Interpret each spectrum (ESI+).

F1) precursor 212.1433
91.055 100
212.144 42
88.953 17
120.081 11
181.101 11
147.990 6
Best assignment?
[M+H]+ of C15H17N; a weak lead is benethamine, c1ccc(CCNCc2ccccc2)cc1 or something close to it. Class: Benzene and substituted derivatives. (p = 0.65). Eluted at 4.9 min.
Ranked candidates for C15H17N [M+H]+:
  benethamine, c1ccc(CCNCc2ccccc2)cc1 0.42
  none of these 0.58

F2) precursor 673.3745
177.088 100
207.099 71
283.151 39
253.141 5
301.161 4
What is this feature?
Formula candidates: C36H58NaO8S+, score 0.19. Eluted at 9.7 min.

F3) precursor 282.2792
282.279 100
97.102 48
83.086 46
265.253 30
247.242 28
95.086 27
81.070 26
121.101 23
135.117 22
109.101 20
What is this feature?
Main product ions: 97.102 C7H13+, 83.086 C6H11+. A weak lead: FA 18:1 amide, C18H35NO, [M+H]+. (p = 0.64). Eluted at 10.2 min.

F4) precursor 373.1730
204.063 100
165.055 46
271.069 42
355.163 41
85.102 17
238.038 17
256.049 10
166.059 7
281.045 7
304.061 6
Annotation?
Peaks explained: 204.063 C9H11NNaO3+, 165.055 C9H9O3+. Best ion formula, uncertain: C18H26N2NaO5+. (p = 0.79). Eluted at 9.7 min.

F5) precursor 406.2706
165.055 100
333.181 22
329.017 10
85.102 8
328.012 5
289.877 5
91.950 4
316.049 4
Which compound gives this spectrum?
Fragment formulas: 333.181 C18H25N2O4+, 165.055 C9H9O3+. Best ion formula, uncertain: C22H36N3O4+. (p = 0.64). Eluted at 9.8 min.

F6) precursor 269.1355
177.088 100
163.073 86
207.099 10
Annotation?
Best ion formula, uncertain: C12H22NaO5+. Another ion of the same compound would help confirm this. (p = 0.59). Eluted at 7.0 min.

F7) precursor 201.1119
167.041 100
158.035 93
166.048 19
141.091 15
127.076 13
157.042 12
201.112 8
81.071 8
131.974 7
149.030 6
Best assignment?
Composition C10H17O4+; not identified further. This scan alone may not settle the call. Much of the strong signal is not assigned to this ion. Eluted at 6.9 min.

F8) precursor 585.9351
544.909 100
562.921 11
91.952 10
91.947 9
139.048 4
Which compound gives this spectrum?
Reads as inorganic or metal-containing ion. (p = 0.65). Eluted at 9.9 min.

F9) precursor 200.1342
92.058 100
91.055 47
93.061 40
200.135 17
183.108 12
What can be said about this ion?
Precursor loses NH3 to 183.108. Eluted at 4.6 min.

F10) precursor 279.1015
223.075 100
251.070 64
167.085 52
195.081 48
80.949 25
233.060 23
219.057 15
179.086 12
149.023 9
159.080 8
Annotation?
Formula candidates: C18H15O3+, score 0.88. Under C18H15O3+: main product ions: 251.070 C16H11O3+, 223.075 C15H11O2+, 195.081 C14H11O+, 167.085 C13H11+. Precursor loses C2H4 to 251.070, C2H6O to 233.060. Eluted at 10.2 min.

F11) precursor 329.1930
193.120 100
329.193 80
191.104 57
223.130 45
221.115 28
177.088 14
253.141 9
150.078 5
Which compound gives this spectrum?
Not annotated. Eluted at 7.0 min.

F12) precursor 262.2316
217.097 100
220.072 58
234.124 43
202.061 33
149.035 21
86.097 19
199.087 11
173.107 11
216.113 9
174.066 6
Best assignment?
Fragments with one fitting formula: 86.097 C5H12N+. Commonly read as 86.097 (leucine or isoleucine immonium), though other structures fit. Eluted at 4.0 min.

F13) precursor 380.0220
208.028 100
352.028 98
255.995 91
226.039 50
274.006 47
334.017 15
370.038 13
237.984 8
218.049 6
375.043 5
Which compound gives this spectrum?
Precursor loses CO to 352.028, CH2O2 to 334.017. Eluted at 5.6 min.

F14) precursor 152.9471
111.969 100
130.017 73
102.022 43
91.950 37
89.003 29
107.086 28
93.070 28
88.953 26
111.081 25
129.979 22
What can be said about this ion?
Not annotated. Eluted at 7.6 min.

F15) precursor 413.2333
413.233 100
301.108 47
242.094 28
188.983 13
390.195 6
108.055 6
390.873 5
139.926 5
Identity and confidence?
Peaks explained: 301.108 C12H22NaO5S+, 188.983 C4H6NaO5S+. C20H38NaO5S+; most likely C20H38O5S as [M+Na]+. No structure assigned. (p = 0.72). Eluted at 11.0 min.
Ranked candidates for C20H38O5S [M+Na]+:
  CCCCC(CC)COC(=O)CS(=O)CC(=O)OCC(CC)CCCC (in silico) 0.11
  none of these 0.89

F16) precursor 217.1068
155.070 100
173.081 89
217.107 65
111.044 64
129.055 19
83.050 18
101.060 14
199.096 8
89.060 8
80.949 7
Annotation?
[M+H]+ of C10H16O5; best candidate, uncertain: Lactone G (AA-DEG), O=C1CCCCC(=O)OCCOCCO1. (p = 0.62). Eluted at 4.5 min.
Ranked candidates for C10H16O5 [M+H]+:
  Lactone G (AA-DEG), O=C1CCCCC(=O)OCCOCCO1 0.62
  none of these 0.38

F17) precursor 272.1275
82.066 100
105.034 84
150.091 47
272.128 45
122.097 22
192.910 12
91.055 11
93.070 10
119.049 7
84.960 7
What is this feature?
Main product ions: 150.091 C9H12NO+, 105.034 C7H5O+, 82.066 C5H8N+. Composition C16H18NO3+; not identified further. Class: Benzene and substituted derivatives. (p = 1.00). Eluted at 4.0 min.
Ranked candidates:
  Benzoylecgonine, CN1C2CCC1C(C(=O)O)C(OC(=O)c1ccccc1)C2 as [M+H-H2O]+ 0.30
  CN1C2CCC1C(=C=O)C(OC(=O)c1ccccc1)C2 as [M+H]+ 0.05
  none of these 0.65

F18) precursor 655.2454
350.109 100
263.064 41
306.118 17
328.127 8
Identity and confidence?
Formula candidates: C28H39N4O14+, score 0.10. Eluted at 4.8 min.

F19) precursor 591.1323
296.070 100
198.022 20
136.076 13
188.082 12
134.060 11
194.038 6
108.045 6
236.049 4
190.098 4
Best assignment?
[2M+H]+ of C12H13N3O4S, probably Acetyl-sulfamethoxazole, CC(=O)Nc1ccc(S(=O)(=O)Nc2cc(C)on2)cc1. Another ion of the same compound would help confirm this. (p = 0.80). Eluted at 5.6 min.

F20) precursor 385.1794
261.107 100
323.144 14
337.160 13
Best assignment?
Peaks explained: 337.160 C12H22N6NaO4+, 323.144 C11H20N6NaO4+, 261.107 C8H18N2NaO6+. Best ion formula, uncertain: C13H26N6NaO6+. (p = 0.67). Eluted at 5.0 min.
Ranked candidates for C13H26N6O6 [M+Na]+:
  COCN(COC)c1nc(N(CO)CO)nc(N(COC)COC)n1 0.32
  COCN(CO)c1nc(N(CO)COC)nc(N(COC)COC)n1 0.12
  none of these 0.56

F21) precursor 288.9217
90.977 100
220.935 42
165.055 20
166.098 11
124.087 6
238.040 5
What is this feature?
Reads as inorganic or metal-containing ion. (p = 0.80). Eluted at 9.7 min.

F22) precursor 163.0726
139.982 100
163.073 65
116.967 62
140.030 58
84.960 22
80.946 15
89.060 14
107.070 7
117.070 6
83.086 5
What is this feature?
Fragments with one fitting formula: 107.070 C4H11O3+, 89.060 C4H9O2+, 83.086 C6H11+. Eluted at 4.9 min.

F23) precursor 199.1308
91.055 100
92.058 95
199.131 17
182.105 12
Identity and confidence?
Precursor loses NH3 to 182.105. Eluted at 4.6 min.

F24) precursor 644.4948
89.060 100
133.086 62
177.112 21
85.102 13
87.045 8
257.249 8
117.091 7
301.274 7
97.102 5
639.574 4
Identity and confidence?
Assigned ions: 177.112 C8H17O4+, 133.086 C6H13O3+, 117.091 C6H13O2+, 89.060 C4H9O2+, 87.045 C4H7O2+, 85.102 C6H13+. [M+NH4]+ of C32H66O11; a weak lead is CCCCCCCCCCCCOCCOCCOCCOCCOCCOCCOCCOCCOCCOCCO or something close to it. (p = 0.66). Eluted at 10.8 min.
Ranked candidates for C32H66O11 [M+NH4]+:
  CCCCCCCCCCCCOCCOCCOCCOCCOCCOCCOCCOCCOCCOCCO 0.66
  CC(C)CC(C)CC(CC(C)C)OCCOCCOCCOCCOCCOCCOCCOCCOCCOCCO 0.03
  none of these 0.31

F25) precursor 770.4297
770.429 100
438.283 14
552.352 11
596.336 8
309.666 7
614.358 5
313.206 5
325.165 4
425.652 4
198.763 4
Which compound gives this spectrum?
[M+Na]+ of C37H65NO14; best candidate, uncertain: erythromycin E, CCC1OC(=O)C2COC3(CC(C)(OC)C(O)C(C)O3)OC2C(C)C(OC2OC(C)CC(N(C)C)C2O)C(C)(O)CC(C)C(=O)C(C)C(O)C1(C)O. Eluted at 6.5 min.

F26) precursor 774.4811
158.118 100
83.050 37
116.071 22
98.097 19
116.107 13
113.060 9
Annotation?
Fragments with one fitting formula: 116.071 C5H10NO2+, 98.097 C6H12N+, 83.050 C5H7O+. Eluted at 7.1 min.

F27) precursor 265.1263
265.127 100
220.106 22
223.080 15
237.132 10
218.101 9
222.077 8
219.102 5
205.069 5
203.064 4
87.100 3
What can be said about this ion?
Best ion formula, uncertain: C14H18NO4+. The selected precursor is its M+1 isotope peak. Eluted at 3.9 min.

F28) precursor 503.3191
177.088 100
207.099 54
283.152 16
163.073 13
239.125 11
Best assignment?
Unassigned. Eluted at 10.6 min.

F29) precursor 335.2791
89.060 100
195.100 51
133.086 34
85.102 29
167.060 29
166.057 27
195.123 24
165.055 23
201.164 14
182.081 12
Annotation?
Main product ions: 195.123 C8H19O5+, 85.102 C6H13+. C18H39O5+; most likely C18H38O5 as [M+H]+. No structure assigned. (p = 0.80). Eluted at 10.3 min.
Ranked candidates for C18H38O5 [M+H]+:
  2-[2-[2-(2-decoxyethoxy)ethoxy]ethoxy]ethanol, CCCCCCCCCCOCCOCCOCCOCCO 0.44
  none of these 0.56

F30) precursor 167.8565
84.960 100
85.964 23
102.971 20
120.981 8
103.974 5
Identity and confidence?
Reads as inorganic or metal-containing ion. (p = 0.80). Eluted at 4.8 min.

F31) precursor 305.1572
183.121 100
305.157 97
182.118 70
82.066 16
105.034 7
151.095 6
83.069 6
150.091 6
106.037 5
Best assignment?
Best ion formula, uncertain: C17H22NO4+. The selected precursor is its M+1 isotope peak. Eluted at 5.0 min.

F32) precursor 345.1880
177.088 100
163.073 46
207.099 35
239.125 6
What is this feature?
Formula candidates: C15H30NaO7+, score 0.39. Eluted at 6.4 min.

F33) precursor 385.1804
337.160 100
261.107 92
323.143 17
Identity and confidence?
Main product ions: 337.160 C12H22N6NaO4+, 323.143 C11H20N6NaO4+, 261.107 C8H18N2NaO6+. Best ion formula, uncertain: C13H26N6NaO6+. (p = 0.67). Eluted at 5.1 min.
Ranked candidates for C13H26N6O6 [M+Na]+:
  COCN(COC)c1nc(N(CO)CO)nc(N(COC)COC)n1 0.32
  COCN(CO)c1nc(N(CO)COC)nc(N(COC)COC)n1 0.12
  none of these 0.56

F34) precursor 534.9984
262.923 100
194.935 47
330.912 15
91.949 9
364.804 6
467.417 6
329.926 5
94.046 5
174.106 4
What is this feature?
Reads as inorganic or metal-containing ion. (p = 0.80). Eluted at 9.7 min.

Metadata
MS platform: Q Exactive
Sample metadata: material: 25 xenobiotic standards; run type: standard
Project: Ocean Xenobiotoc PPL Extraction Efficiency Experiment
Repository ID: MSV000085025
